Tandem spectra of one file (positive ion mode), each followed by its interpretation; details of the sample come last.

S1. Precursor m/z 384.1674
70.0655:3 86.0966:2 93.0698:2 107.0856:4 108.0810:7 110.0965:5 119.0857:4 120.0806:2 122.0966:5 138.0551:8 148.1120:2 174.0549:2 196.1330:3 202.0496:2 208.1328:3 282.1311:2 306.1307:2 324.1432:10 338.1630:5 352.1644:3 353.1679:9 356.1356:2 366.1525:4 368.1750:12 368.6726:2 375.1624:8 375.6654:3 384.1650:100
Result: Mass differences fit C2H4 to 356.1356, CH2O2 to 338.1630. Small ions: 148.1120 C10H14N+, 138.0551 C7H8NO2+, 122.0966 C8H12N+, 120.0806 C8H10N+, 119.0857 C9H11+, 110.0965 C7H12N+, 108.0810 C7H10N+, 107.0856 C8H11+, 93.0698 C7H9+, 86.0966 C5H12N+, 70.0655 C4H8N+. Possible markers: 120.0806 (phenylalanine immonium), 86.0966 (leucine or isoleucine immonium), 70.0655 (proline immonium). No formula scored well. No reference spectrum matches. Elutes at 3.0 min.

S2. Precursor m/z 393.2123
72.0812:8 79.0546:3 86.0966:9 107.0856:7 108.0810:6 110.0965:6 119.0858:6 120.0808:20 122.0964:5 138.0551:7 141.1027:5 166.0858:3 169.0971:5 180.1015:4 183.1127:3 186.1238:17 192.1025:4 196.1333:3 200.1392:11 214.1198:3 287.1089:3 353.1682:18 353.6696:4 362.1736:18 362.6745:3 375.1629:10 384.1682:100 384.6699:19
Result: Small ions: 138.0551 C7H8NO2+, 122.0964 C8H12N+, 120.0808 C8H10N+, 119.0858 C9H11+, 110.0965 C7H12N+, 108.0810 C7H10N+, 107.0856 C8H11+, 86.0966 C5H12N+, 72.0812 C4H10N+. Possible markers: 120.0808 (phenylalanine immonium). No formula scored well. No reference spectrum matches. Elutes at 3.0 min.

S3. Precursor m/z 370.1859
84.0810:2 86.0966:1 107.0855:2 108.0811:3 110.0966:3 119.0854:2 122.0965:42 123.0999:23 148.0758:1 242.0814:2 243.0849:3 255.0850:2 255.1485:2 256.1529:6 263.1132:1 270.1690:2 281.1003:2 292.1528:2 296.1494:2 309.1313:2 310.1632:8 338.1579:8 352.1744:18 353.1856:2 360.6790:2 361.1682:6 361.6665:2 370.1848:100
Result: Best ion formula, uncertain: C18H28NO7+. Elutes at 3.0 min.

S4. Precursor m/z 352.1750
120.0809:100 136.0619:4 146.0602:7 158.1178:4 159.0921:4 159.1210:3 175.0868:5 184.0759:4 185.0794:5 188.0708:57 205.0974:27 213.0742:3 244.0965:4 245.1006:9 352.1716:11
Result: Best ion formula, uncertain: C18H26NO6+. Another ion of the same compound would help confirm this. Confidence 0.52. Elutes at 3.1 min.
Peak assignments: m/z 352.1716 C18H26NO6+ precursor; m/z 188.0708 C11H10NO2+; m/z 184.0759 C12H10NO+; m/z 146.0602 C9H8NO+; m/z 120.0809 C8H10N+

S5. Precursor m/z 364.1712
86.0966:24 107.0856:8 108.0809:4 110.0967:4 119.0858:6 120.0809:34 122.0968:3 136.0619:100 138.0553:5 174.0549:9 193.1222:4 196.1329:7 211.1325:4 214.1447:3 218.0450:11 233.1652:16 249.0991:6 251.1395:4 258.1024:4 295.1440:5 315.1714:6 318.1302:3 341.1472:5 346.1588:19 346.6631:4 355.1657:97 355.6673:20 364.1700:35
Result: Small ions: 138.0553 C7H8NO2+, 136.0619 C5H6N5+, 120.0809 C8H10N+, 119.0858 C9H11+, 107.0856 C8H11+, 86.0966 C5H12N+. Possible markers: 136.0619 (protonated adenine), 120.0809 (phenylalanine immonium), 86.0966 (leucine or isoleucine immonium). No formula scored well. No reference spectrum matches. Elutes at 3.2 min.

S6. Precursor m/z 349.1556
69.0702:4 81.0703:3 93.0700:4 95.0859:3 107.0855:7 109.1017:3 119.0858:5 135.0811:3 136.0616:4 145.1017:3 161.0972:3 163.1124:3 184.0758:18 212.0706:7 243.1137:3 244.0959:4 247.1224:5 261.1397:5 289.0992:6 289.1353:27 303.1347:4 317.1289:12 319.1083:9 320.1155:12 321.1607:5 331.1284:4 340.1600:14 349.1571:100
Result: Mass differences fit CO to 321.1607, CH4O to 317.1289, C2H4O2 to 289.1353. Small ions: 163.1124 C11H15O+, 145.1017 C11H13+, 136.0616 C5H6N5+, 119.0858 C9H11+, 109.1017 C8H13+, 107.0855 C8H11+, 95.0859 C7H11+, 93.0700 C7H9+, 81.0703 C6H9+, 69.0702 C5H9+. No formula scored well. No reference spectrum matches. Elutes at 3.3 min.

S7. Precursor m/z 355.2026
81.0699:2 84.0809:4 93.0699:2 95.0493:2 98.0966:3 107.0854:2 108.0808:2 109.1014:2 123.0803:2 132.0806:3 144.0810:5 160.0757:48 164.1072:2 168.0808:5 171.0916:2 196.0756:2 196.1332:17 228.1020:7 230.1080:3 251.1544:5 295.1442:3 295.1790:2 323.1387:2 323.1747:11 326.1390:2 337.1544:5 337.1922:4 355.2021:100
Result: Formula candidates: C21H27N2O3+ (88% of fragment height). The first would be C21H26N2O3 as [M+H]+. Assuming C21H27N2O3+: assigned ions: 337.1922 C21H25N2O2+, 323.1747 C20H23N2O2+, 295.1442 C18H19N2O2+, 251.1544 C17H19N2+, 228.1020 C14H14NO2+, 196.1332 C11H18NO2+, 196.0756 C13H10NO+, 168.0808 C12H10N+, 164.1072 C10H14NO+, 160.0757 C10H10NO+, 144.0810 C10H10N+, 132.0806 C9H10N+, 123.0803 C8H11O+, 109.1014 C8H13+, 108.0808 C7H10N+, 107.0854 C8H11+, 98.0966 C6H12N+, 95.0493 C6H7O+, 93.0699 C7H9+, 84.0809 C5H10N+, 81.0699 C6H9+. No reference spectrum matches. Elutes at 3.5 min.

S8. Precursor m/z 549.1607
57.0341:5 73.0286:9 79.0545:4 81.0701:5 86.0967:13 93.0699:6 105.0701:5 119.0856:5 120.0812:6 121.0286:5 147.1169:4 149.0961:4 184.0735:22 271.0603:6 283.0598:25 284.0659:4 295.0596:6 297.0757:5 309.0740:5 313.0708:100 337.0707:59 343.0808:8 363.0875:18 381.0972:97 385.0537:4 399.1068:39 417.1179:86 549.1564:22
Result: Mass differences fit C5H8O4 to 417.1179. Small ions: 120.0812 C8H10N+, 119.0856 C9H11+, 93.0699 C7H9+, 86.0967 C5H12N+, 81.0701 C6H9+, 73.0286 C3H5O2+. No formula scored well. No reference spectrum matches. Elutes at 3.6 min.

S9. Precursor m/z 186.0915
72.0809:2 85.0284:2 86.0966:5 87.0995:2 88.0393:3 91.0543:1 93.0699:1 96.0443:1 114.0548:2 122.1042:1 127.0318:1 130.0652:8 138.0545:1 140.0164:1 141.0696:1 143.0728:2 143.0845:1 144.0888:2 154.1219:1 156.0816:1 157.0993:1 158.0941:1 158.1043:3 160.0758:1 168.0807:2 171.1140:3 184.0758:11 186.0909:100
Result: Mass differences fit H2O to 168.0807, CH2O to 156.0816, HNCO to 143.0845, CH3NO to 141.0696. Formula candidates: C12H12NO+ (51% of fragment height). The first would be C12H11NO as [M+H]+. Assuming C12H12NO+: fragments: 168.0807 C12H10N+, 160.0758 C10H10NO+, 156.0816 C11H10N+, 141.0696 C11H9+, 130.0652 C9H8N+, 96.0443 C5H6NO+, 93.0699 C7H9+, 91.0543 C7H7+. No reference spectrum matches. Elutes at 3.7 min.

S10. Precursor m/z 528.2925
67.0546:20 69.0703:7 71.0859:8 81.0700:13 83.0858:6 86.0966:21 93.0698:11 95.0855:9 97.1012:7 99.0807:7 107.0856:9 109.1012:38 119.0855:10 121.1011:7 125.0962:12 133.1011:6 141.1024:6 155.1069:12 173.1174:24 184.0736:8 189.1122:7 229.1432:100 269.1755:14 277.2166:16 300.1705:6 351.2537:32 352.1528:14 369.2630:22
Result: Small ions: 173.1174 C9H17O3+, 155.1069 C9H15O2+, 141.1024 C7H13N2O+, 125.0962 C8H13O+, 119.0855 C9H11+, 109.1012 C8H13+, 107.0856 C8H11+, 99.0807 C6H11O+, 97.1012 C7H13+, 95.0855 C7H11+, 93.0698 C7H9+, 86.0966 C5H12N+, 83.0858 C6H11+, 81.0700 C6H9+, 71.0859 C5H11+, 69.0703 C5H9+, 67.0546 C5H7+. Formula candidates: C23H47NO10P+ (100% of fragment height). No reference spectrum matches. Elutes at 3.7 min.

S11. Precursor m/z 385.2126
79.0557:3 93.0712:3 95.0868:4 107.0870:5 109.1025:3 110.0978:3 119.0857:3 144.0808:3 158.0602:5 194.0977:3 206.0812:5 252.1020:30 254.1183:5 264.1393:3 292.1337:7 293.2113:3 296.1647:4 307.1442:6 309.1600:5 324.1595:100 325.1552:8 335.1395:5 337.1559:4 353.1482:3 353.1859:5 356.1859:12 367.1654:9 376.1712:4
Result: Best ion formula, uncertain: C22H29N2O4+. Confidence 0.80. Elutes at 3.8 min.
Peak assignments: m/z 356.1859 C21H26NO4+ (loss of CH3N); m/z 353.1859 C21H25N2O3+ (loss of CH4O); m/z 325.1552 C19H21N2O3+ (loss of C3H8O); m/z 324.1595 C20H22NO3+ (loss of C2H7NO); m/z 309.1600 C19H21N2O2+ (loss of C3H8O2); m/z 307.1442 C19H19N2O2+ (loss of C3H10O2); m/z 292.1337 C19H18NO2+ (loss of C3H11NO2); m/z 254.1183 C16H16NO2+; m/z 252.1020 C16H14NO2+; m/z 206.0812 C11H12NO3+; m/z 158.0602 C10H8NO+

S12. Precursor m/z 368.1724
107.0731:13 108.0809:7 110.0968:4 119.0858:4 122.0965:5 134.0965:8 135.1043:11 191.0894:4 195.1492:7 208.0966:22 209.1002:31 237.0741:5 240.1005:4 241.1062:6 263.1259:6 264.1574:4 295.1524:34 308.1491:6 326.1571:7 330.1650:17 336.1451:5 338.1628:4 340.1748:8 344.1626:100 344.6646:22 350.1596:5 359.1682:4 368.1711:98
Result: Small ions: 134.0965 C9H12N+, 122.0965 C8H12N+, 108.0809 C7H10N+. No formula scored well. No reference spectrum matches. Elutes at 3.8 min.

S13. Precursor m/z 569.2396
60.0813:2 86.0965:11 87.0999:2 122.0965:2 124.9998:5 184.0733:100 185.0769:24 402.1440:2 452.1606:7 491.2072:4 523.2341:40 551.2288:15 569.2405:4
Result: Mass differences fit H2O to 551.2288, CH2O2 to 523.2341. Small ions: 86.0965 C5H12N+. Formula candidates: C32H33N4O6+ (89% of fragment height). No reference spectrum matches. Elutes at 3.9 min.

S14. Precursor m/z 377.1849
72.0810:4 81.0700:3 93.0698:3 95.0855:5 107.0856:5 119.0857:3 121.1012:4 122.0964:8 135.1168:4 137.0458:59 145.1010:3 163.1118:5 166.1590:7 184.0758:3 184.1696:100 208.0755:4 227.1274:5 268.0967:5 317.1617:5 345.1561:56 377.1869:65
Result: Small ions: 166.1590 C11H20N+, 163.1118 C11H15O+, 137.0458 C5H5N4O+, 122.0964 C8H12N+. No formula scored well. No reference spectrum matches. Elutes at 4.1 min.

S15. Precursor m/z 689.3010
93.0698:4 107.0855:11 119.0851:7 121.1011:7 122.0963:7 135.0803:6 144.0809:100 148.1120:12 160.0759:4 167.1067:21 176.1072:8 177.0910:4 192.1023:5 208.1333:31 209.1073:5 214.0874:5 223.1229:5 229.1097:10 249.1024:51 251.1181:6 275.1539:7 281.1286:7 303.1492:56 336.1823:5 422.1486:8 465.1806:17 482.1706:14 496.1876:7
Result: Small ions: 148.1120 C10H14N+, 144.0809 C10H10N+, 135.0803 C9H11O+, 122.0963 C8H12N+, 119.0851 C9H11+, 107.0855 C8H11+. Formula candidates: C37H45N4O7S+ (100% of fragment height). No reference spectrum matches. Elutes at 4.1 min.

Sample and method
Source given for the study: environmental samples
Instrument: Q Exactive
Study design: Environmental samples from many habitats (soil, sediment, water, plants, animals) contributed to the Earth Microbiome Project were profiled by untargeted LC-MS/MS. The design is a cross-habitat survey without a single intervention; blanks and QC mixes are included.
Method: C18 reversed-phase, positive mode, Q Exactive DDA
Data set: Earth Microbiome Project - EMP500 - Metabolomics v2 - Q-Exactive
